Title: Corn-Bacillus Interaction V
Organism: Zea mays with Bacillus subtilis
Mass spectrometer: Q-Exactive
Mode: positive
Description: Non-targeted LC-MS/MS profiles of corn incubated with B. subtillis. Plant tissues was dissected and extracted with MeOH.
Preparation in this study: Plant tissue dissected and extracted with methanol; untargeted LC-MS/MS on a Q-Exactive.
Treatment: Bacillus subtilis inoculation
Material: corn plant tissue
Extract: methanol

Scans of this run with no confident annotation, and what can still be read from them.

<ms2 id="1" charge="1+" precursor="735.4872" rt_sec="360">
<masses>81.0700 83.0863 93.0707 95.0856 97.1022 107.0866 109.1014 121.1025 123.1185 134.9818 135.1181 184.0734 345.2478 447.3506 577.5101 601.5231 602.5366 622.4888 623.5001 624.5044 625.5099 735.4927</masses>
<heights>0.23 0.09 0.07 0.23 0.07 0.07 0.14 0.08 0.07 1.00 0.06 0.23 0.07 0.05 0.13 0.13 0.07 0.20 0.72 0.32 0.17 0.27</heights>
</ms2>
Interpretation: Best ion formula, uncertain: C40H73NaO8P+. This ion alone may not settle the call. (p = 0.83).
Assigned peaks: m/z 735.4927 precursor | m/z 601.5231 C39H69O4+ | m/z 184.0734 C9H12O4+• | m/z 134.9818 CH5NaO4P+ | m/z 109.1014 C8H13+ | m/z 107.0866 C8H11+ | m/z 97.1022 C7H13+ | m/z 95.0856 C7H11+ | m/z 93.0707 C7H9+ | m/z 83.0863 C6H11+ | m/z 81.0700 C6H9+

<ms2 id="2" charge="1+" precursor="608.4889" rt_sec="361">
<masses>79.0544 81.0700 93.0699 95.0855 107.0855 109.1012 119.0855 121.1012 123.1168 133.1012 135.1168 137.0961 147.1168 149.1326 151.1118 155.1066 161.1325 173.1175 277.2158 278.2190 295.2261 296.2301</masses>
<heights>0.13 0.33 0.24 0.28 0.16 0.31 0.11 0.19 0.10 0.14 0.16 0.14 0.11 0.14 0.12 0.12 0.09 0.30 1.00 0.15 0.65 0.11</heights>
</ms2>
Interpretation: Best ion formula, uncertain: C36H66NO6+.
Assigned peaks: m/z 295.2261 C18H31O3+ | m/z 277.2158 C18H29O2+ | m/z 173.1175 C9H17O3+ | m/z 161.1325 C12H17+ | m/z 155.1066 C9H15O2+ | m/z 151.1118 C10H15O+ | m/z 149.1326 C11H17+ | m/z 147.1168 C11H15+ | m/z 137.0961 C9H13O+ | m/z 135.1168 C10H15+ | m/z 133.1012 C10H13+ | m/z 123.1168 C9H15+ | m/z 121.1012 C9H13+ | m/z 119.0855 C9H11+ | m/z 109.1012 C8H13+ | m/z 107.0855 C8H11+ | m/z 95.0855 C7H11+ | m/z 93.0699 C7H9+ | m/z 81.0700 C6H9+ | m/z 79.0544 C6H7+

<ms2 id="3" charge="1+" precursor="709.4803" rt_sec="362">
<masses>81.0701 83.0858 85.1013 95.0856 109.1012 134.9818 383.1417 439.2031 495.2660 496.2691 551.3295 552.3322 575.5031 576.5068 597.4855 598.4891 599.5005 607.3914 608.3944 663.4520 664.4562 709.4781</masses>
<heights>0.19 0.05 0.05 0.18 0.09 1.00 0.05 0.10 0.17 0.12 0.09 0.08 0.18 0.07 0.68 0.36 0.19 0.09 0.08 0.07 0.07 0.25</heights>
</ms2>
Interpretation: Likely formula C38H71O8P ([M+Na]+, ion C38H71NaO8P+). Class: Glycerophospholipids. (p = 0.90).
Assigned peaks: m/z 709.4781 precursor | m/z 599.5005 C37H68NaO4+ | m/z 134.9818 CH5NaO4P+ | m/z 109.1012 C8H13+ | m/z 95.0856 C7H11+ | m/z 85.1013 C6H13+ | m/z 83.0858 C6H11+ | m/z 81.0701 C6H9+
Chance of each structure for C38H71O8P [M+Na]+: 0.30 CCCCCC=CCC=CCCCCCCCC(=O)OC(COC(=O)CCCCCCCCCCCCCCC)COP(=O)(O)OC | 0.07 CCCC=CCC=CCCCCCCCC(=O)OC(COC(=O)CCCCCCCCCCCCCCCCC)COP(=O)(O)OC | 0.63 not listed

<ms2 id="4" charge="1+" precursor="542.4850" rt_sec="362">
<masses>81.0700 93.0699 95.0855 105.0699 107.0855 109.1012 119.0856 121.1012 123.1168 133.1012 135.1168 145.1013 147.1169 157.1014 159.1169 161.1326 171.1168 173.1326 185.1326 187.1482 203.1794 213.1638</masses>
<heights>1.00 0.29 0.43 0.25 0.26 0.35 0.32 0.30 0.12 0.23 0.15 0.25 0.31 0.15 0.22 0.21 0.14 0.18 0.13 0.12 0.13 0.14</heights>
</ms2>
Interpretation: By mass alone: 173.1326 C13H17+, 171.1168 C13H15+, 161.1326 C12H17+, 159.1169 C12H15+, 157.1014 C12H13+, 147.1169 C11H15+, 145.1013 C11H13+, 135.1168 C10H15+, 133.1012 C10H13+, 123.1168 C9H15+, 121.1012 C9H13+, 119.0856 C9H11+, 109.1012 C8H13+, 107.0855 C8H11+, 105.0699 C8H9+, 95.0855 C7H11+, 93.0699 C7H9+, 81.0700 C6H9+. No formula scored well. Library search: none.

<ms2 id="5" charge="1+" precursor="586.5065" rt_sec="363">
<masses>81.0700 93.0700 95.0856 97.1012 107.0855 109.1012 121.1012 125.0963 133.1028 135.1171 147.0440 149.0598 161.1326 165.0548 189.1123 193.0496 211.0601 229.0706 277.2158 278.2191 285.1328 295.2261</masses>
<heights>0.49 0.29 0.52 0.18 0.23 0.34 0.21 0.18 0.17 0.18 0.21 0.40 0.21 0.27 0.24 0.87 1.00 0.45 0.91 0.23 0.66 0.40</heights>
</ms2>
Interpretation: Best ion formula, uncertain: C34H68NO6+. The call may need more than this one scan. (p = 0.54).
Assigned peaks: m/z 295.2261 C18H31O3+ | m/z 277.2158 C18H29O2+ | m/z 189.1123 C9H17O4+ | m/z 165.0548 C9H9O3+ | m/z 161.1326 C12H17+ | m/z 149.0598 C9H9O2+ | m/z 147.0440 C9H7O2+ | m/z 135.1171 C10H15+ | m/z 125.0963 C8H13O+ | m/z 121.1012 C9H13+ | m/z 109.1012 C8H13+ | m/z 107.0855 C8H11+ | m/z 97.1012 C7H13+ | m/z 95.0856 C7H11+ | m/z 93.0700 C7H9+ | m/z 81.0700 C6H9+

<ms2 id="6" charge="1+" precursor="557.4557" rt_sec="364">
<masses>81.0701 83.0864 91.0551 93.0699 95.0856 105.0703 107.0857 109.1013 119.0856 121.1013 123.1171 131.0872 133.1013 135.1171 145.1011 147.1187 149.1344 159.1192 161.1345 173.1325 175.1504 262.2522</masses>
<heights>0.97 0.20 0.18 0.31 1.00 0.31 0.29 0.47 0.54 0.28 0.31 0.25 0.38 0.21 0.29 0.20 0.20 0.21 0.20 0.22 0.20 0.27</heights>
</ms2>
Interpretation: By mass alone: 173.1325 C13H17+, 145.1011 C11H13+, 135.1171 C10H15+, 133.1013 C10H13+, 123.1171 C9H15+, 121.1013 C9H13+, 119.0856 C9H11+, 109.1013 C8H13+, 107.0857 C8H11+, 105.0703 C8H9+, 95.0856 C7H11+, 93.0699 C7H9+, 91.0551 C7H7+, 83.0864 C6H11+, 81.0701 C6H9+. No formula scored well. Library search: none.

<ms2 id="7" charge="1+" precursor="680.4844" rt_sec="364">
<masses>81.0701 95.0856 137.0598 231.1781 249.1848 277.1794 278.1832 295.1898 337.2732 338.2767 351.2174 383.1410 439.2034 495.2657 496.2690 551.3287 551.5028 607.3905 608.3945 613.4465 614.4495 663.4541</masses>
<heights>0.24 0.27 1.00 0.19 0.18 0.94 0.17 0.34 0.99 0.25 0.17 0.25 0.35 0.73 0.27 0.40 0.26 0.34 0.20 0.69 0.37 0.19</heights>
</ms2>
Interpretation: Best ion formula, uncertain: C42H67NO4P+. This scan alone may not settle the call.

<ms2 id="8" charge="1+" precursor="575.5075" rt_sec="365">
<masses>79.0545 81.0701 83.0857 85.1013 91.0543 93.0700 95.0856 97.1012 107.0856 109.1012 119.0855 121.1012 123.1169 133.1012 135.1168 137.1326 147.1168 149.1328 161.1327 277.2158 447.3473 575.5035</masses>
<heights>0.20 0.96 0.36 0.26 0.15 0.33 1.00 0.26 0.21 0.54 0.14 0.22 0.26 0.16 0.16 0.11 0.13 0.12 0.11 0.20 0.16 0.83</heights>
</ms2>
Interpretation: Likely formula C37H68O5 ([M+H-H2O]+, ion C37H67O4+). Class: Glycerolipids. (p = 0.91).
Assigned peaks: m/z 575.5035 precursor | m/z 447.3473 C28H47O4+ | m/z 277.2158 C18H29O2+ | m/z 161.1327 C12H17+ | m/z 149.1328 C11H17+ | m/z 147.1168 C11H15+ | m/z 137.1326 C10H17+ | m/z 135.1168 C10H15+ | m/z 133.1012 C10H13+ | m/z 123.1169 C9H15+ | m/z 121.1012 C9H13+ | m/z 119.0855 C9H11+ | m/z 109.1012 C8H13+ | m/z 107.0856 C8H11+ | m/z 97.1012 C7H13+ | m/z 95.0856 C7H11+ | m/z 93.0700 C7H9+ | m/z 91.0543 C7H7+ | m/z 85.1013 C6H13+ | m/z 83.0857 C6H11+ | m/z 81.0701 C6H9+ | m/z 79.0545 C6H7+

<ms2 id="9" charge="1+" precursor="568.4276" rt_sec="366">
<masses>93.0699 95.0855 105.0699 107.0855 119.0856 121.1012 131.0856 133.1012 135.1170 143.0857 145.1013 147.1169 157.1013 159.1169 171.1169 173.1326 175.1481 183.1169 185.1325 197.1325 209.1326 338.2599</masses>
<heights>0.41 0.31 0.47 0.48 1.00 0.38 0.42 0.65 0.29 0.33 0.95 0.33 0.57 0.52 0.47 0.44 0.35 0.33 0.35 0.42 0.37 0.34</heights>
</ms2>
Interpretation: By mass alone: 173.1326 C13H17+, 171.1169 C13H15+, 159.1169 C12H15+, 157.1013 C12H13+, 147.1169 C11H15+, 145.1013 C11H13+, 143.0857 C11H11+, 135.1170 C10H15+, 133.1012 C10H13+, 131.0856 C10H11+, 121.1012 C9H13+, 119.0856 C9H11+, 107.0855 C8H11+, 105.0699 C8H9+, 95.0855 C7H11+, 93.0699 C7H9+. No formula scored well. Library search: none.

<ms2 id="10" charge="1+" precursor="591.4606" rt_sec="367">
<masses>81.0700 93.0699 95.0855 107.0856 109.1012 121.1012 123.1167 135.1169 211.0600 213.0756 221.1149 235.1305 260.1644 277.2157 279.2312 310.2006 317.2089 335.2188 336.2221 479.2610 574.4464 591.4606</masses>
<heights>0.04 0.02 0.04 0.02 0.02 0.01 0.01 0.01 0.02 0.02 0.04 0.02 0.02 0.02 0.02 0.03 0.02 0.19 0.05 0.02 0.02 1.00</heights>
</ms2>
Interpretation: Best ion formula, uncertain: C34H64NaO6+. (p = 0.56).
Assigned peaks: m/z 591.4606 precursor | m/z 335.2188 C18H32NaO4+ | m/z 317.2089 C18H30NaO3+ | m/z 235.1305 C12H20NaO3+ | m/z 221.1149 C11H18NaO3+ | m/z 213.0756 C10H13O5+ | m/z 135.1169 C10H15+ | m/z 123.1167 C9H15+ | m/z 121.1012 C9H13+ | m/z 109.1012 C8H13+ | m/z 107.0856 C8H11+ | m/z 95.0855 C7H11+ | m/z 93.0699 C7H9+ | m/z 81.0700 C6H9+

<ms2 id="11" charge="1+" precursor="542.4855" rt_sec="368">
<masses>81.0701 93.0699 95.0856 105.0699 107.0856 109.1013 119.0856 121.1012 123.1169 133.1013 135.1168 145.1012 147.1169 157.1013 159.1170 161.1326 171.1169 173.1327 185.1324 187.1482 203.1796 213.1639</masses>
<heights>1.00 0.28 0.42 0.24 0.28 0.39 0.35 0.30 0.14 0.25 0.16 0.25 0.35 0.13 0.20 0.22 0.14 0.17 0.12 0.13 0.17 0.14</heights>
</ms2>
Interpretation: By mass alone: 173.1327 C13H17+, 171.1169 C13H15+, 161.1326 C12H17+, 159.1170 C12H15+, 157.1013 C12H13+, 147.1169 C11H15+, 145.1012 C11H13+, 135.1168 C10H15+, 133.1013 C10H13+, 123.1169 C9H15+, 121.1012 C9H13+, 119.0856 C9H11+, 109.1013 C8H13+, 107.0856 C8H11+, 105.0699 C8H9+, 95.0856 C7H11+, 93.0699 C7H9+, 81.0701 C6H9+. No formula scored well. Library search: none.

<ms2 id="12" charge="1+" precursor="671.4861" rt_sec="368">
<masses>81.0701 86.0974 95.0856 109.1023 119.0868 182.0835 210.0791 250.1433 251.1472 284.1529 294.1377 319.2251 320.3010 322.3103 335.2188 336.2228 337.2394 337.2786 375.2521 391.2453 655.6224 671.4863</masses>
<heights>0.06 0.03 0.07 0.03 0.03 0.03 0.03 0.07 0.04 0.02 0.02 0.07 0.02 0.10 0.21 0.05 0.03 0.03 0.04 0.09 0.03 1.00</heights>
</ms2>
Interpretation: By mass alone: 109.1023 C8H13+, 95.0856 C7H11+, 86.0974 C5H12N+, 81.0701 C6H9+. No formula scored well. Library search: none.

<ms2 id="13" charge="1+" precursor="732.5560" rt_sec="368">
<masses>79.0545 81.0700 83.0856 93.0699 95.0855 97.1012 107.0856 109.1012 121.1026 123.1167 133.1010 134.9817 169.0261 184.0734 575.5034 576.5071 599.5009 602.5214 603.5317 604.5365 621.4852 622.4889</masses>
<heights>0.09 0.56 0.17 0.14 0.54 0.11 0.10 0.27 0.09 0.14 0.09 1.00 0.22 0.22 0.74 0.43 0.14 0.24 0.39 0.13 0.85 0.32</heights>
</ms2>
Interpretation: Best ion formula, uncertain: C40H79NO8P+. (p = 0.76).
Assigned peaks: m/z 621.4852 C34H70O7P+ | m/z 603.5317 C39H71O4+ | m/z 599.5009 C39H67O4+ | m/z 575.5034 C37H67O4+ | m/z 184.0734 C5H15NO4P+ | m/z 169.0261 C4H10O5P+ | m/z 133.1010 C10H13+ | m/z 123.1167 C9H15+ | m/z 109.1012 C8H13+ | m/z 107.0856 C8H11+ | m/z 97.1012 C7H13+ | m/z 95.0855 C7H11+ | m/z 93.0699 C7H9+ | m/z 83.0856 C6H11+ | m/z 81.0700 C6H9+ | m/z 79.0545 C6H7+

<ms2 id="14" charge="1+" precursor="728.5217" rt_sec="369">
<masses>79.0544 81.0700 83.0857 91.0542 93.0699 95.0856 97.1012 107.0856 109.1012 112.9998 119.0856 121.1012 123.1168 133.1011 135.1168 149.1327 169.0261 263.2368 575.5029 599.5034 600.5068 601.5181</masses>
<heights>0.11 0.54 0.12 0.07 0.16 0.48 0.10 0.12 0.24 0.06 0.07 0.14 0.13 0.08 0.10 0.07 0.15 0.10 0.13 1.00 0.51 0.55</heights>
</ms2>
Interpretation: Best ion formula, uncertain: C40H75NO8P+. (p = 0.85).
Assigned peaks: m/z 601.5181 C39H69O4+ | m/z 599.5034 C39H67O4+ | m/z 575.5029 C37H67O4+ | m/z 263.2368 C18H31O+ | m/z 169.0261 C4H10O5P+ | m/z 149.1327 C11H17+ | m/z 135.1168 C10H15+ | m/z 133.1011 C10H13+ | m/z 123.1168 C9H15+ | m/z 121.1012 C9H13+ | m/z 119.0856 C9H11+ | m/z 112.9998 CH6O4P+ | m/z 109.1012 C8H13+ | m/z 107.0856 C8H11+ | m/z 97.1012 C7H13+ | m/z 95.0856 C7H11+ | m/z 93.0699 C7H9+ | m/z 91.0542 C7H7+ | m/z 83.0857 C6H11+ | m/z 81.0700 C6H9+ | m/z 79.0544 C6H7+

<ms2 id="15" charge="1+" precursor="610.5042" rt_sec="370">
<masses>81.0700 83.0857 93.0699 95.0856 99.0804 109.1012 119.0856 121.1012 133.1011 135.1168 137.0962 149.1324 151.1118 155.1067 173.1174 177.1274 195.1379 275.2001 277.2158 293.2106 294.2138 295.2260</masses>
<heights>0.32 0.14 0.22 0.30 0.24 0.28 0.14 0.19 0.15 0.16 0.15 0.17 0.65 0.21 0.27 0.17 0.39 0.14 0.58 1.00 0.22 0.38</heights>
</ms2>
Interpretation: Likely formula C36H64O6 ([M+NH4]+, ion C36H68NO6+). This scan alone may not settle the call. (p = 0.91).
Assigned peaks: m/z 295.2260 C18H31O3+ | m/z 293.2106 C18H29O3+ | m/z 277.2158 C18H29O2+ | m/z 275.2001 C18H27O2+ | m/z 195.1379 C12H19O2+ | m/z 177.1274 C12H17O+ | m/z 173.1174 C9H17O3+ | m/z 155.1067 C9H15O2+ | m/z 151.1118 C10H15O+ | m/z 149.1324 C11H17+ | m/z 137.0962 C9H13O+ | m/z 135.1168 C10H15+ | m/z 133.1011 C10H13+ | m/z 121.1012 C9H13+ | m/z 119.0856 C9H11+ | m/z 109.1012 C8H13+ | m/z 99.0804 C6H11O+ | m/z 95.0856 C7H11+ | m/z 93.0699 C7H9+ | m/z 83.0857 C6H11+ | m/z 81.0700 C6H9+
